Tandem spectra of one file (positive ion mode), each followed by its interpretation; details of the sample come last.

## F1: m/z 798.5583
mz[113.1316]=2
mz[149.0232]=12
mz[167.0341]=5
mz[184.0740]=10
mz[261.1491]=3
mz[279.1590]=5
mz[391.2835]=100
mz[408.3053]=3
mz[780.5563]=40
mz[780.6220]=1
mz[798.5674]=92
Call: C44H81NO9P+; most likely C44H80NO9P as [M+H]+. No structure assigned. Class: Glycerophospholipids. (p = 0.88). tR 4.5 min.
Peaks: 798.5674 C44H81NO9P+ (precursor); 780.5563 C44H79NO8P+ loss of H2O; 391.2835 C24H39O4+; 279.1590 C16H23O4+; 184.0740 C5H15NO4P+; 167.0341 C8H7O4+; 149.0232 C8H5O3+

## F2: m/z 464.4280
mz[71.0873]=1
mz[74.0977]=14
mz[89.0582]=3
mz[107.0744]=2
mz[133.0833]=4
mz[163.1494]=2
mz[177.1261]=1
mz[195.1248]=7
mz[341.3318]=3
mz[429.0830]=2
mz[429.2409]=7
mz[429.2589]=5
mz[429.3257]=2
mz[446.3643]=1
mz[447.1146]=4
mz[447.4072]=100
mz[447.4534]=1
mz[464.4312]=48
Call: Best ion formula, uncertain: C26H58NO5+. This scan alone may not settle the call. (p = 0.70). tR 4.6 min.
Possible structures for C26H54O5 [M+NH4]+ (probability): 2-[2-[2-(2-octadecoxyethoxy)ethoxy]ethoxy]ethanol, CCCCCCCCCCCCCCCCCCOCCOCCOCCOCCO 29%; other 71%
Peaks: 464.4312 C26H58NO5+ (precursor); 447.4072 C26H55O5+ loss of NH3

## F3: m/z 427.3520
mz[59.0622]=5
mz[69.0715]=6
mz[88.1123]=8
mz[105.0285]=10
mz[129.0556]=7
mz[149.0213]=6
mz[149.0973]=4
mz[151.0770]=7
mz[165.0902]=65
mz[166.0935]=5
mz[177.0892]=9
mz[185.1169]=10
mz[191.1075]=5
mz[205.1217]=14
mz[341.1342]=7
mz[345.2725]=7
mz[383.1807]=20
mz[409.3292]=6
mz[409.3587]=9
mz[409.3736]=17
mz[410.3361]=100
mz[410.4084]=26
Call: Low-mass fragments fit 129.0556 C6H9O3+, 88.1123 C5H14N+. tR 4.9 min.

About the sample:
Method: reversed-phase LC-MS positive mode QTOF
Run type: pooled QC
Title: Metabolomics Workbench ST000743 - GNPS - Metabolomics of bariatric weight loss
Tags: Metabolomics Workbench, ST000743, MS analysis
